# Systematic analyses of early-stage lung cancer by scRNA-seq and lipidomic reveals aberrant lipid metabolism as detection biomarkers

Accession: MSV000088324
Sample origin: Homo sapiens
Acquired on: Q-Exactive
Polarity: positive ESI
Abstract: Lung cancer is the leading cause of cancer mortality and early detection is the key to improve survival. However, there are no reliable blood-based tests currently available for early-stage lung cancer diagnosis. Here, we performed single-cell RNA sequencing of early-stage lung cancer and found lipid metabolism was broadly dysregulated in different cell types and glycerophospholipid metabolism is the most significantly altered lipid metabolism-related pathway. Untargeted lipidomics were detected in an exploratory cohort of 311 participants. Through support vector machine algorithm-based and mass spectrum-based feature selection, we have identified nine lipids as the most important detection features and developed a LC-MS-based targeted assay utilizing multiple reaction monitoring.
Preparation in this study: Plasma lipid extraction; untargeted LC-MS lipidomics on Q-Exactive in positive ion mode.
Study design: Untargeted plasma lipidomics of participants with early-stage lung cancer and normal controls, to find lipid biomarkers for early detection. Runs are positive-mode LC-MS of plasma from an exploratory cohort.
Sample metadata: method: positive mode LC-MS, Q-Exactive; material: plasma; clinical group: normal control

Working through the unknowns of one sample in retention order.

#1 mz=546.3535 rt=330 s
59.0614	0.18
86.0974	0.07 <C5H12N+>
88.1129	0.06 <C5H14N+>
91.9307	0.27
92.0283	0.04
104.1077	1.00 <C5H14NO+>
146.9821	0.10 <C2H5NaO4P+>
155.9857	0.04 <C5H3NO3P+>
177.0915	0.09 <C11H13O2+>
185.7975	0.04
267.2790	0.05
282.9579	0.05
341.3055	0.07 <C21H41O3+>
396.7592	0.05
487.2820	0.36 <C23H45NaO7P+ loss of C3H9N>
530.6241	0.05
546.3520	0.51 <C26H54NNaO7P+ (precursor)>
Annotation: Tentatively the lipid LPC 18:0 (C26H54NO7P, [M+Na]+). Confidence 0.59.

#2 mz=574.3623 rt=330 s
56.8978	0.05
59.0613	0.43
86.0972	0.14 <C5H12N+>
88.1129	0.08 <C5H14N+>
89.0600	0.06
91.0985	0.05
91.9319	0.11
104.1077	1.00 <C5H14NO+>
105.8718	0.05
125.0002	0.09
172.8570	0.06
197.8438	0.06
246.2123	0.07
258.1107	0.40
542.3436	0.13 <C27H54KNO5P+ loss of CH4O>
Annotation: Tentative composition C28H58KNO6P+. Confidence 0.68.

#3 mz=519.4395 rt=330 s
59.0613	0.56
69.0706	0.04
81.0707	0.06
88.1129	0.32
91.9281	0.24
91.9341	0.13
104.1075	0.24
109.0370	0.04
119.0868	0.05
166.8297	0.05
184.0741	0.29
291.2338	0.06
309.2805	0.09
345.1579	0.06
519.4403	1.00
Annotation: Fragments with one fitting formula: 119.0868 C9H11+, 104.1075 C5H14NO+, 88.1129 C5H14N+, 81.0707 C6H9+, 69.0706 C5H9+, 59.0613 C2H7N2+.

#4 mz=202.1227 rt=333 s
72.0816	0.01
102.0920	0.01
145.0886	0.01
173.0837	0.02
174.0916	0.43 <C11H12NO+ loss of C2H4>
175.0952	0.03
185.1651	0.01
202.1230	1.00 <C13H16NO+ (precursor)>
Annotation: [M+H]+ of C13H15NO; best candidate, uncertain: 6-ethoxy-2,4-dimethylquinoline, CCOc1ccc2nc(C)cc(C)c2c1. Confidence 0.66.
Structure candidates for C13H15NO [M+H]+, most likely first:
  6-ethoxy-2,4-dimethylquinoline, CCOc1ccc2nc(C)cc(C)c2c1, p=66%
  not listed, p=34%

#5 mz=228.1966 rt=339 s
55.0552	0.15 <C4H7+>
67.0551	0.37 <C5H7+>
69.0707	0.19 <C5H9+>
71.0500	0.08 <C4H7O+>
81.0707	0.44 <C6H9+>
83.0864	0.43 <C6H11+>
84.9605	0.98
91.9336	0.08
95.0862	1.00 <C7H11+>
97.1019	0.24 <C7H13+>
102.9710	0.16
107.0862	0.09 <C8H11+>
109.1018	0.63 <C8H13+>
111.0813	0.08 <C7H11O+>
119.0857	0.17 <C9H11+>
121.1016	0.07 <C9H13+>
123.1174	0.07 <C9H15+>
125.9868	0.11
133.1016	0.15 <C10H13+ loss of C3H13NO2>
143.9972	0.13
146.0304	0.09
147.1173	0.10 <C11H15+ loss of C2H11NO2>
151.1489	0.10 <C11H19+ loss of C2H7NO2>
175.1485	0.49 <C13H19+ loss of 2 H2O + NH3>
184.1004	0.09
186.0589	0.08
193.1595	0.20 <C13H21O+ loss of H2O + NH3>
210.1864	0.14 <C13H24NO+ loss of H2O>
Annotation: Ion C13H26NO2+, likely [M+H]+ of C13H25NO2; structure open. Confidence 0.83.
Structure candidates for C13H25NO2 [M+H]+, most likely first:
  13-aminotridec-8-enoic acid, NCCCCC=CCCCCCCC(=O)O, p=54%
  not listed, p=46%

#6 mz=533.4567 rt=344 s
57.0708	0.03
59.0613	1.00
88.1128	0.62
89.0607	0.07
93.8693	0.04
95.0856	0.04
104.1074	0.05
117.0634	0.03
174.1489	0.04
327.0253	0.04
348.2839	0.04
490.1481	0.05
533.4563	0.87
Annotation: Composition C32H62NaO4+; not identified further. Another ion of the same compound would help confirm this. Much of the strong signal is not assigned to this ion.

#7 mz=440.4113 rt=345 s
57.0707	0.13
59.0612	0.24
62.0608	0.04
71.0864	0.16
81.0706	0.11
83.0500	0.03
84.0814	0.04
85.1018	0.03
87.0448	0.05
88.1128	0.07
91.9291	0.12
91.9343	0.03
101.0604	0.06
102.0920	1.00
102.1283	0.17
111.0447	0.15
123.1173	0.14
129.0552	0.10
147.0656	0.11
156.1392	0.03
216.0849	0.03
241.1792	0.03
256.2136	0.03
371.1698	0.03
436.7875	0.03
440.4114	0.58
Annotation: Tentative formulas, best first: C27H54NO3+ (score 0.55, explains 77%). The first would be C27H53NO3 as [M+H]+. Under C27H54NO3+: peaks explained: 129.0552 C6H9O3+, 123.1173 C9H15+, 111.0447 C6H7O2+, 102.1283 C6H16N+, 102.0920 C5H12NO+, 101.0604 C5H9O2+, 88.1128 C5H14N+, 87.0448 C4H7O2+, 84.0814 C5H10N+, 81.0706 C6H9+, 71.0864 C5H11+, 57.0707 C4H9+.

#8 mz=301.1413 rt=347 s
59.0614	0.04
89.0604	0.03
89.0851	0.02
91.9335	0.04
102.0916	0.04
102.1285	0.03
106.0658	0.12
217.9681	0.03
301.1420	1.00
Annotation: Fragments with one fitting formula: 106.0658 C7H8N+, 102.1285 C6H16N+, 89.0604 C4H9O2+, 59.0614 C2H7N2+.
